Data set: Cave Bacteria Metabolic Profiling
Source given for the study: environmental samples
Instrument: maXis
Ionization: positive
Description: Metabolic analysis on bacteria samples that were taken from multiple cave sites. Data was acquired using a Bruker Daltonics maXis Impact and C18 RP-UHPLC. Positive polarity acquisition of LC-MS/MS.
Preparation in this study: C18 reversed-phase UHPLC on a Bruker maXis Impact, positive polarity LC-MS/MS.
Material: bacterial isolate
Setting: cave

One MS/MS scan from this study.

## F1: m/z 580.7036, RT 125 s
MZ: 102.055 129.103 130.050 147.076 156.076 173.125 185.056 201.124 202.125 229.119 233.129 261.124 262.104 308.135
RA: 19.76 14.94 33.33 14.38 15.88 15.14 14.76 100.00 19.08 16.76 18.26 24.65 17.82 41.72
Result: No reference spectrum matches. No confident formula. Low-mass fragments fit 102.055 C4H8NO2+.
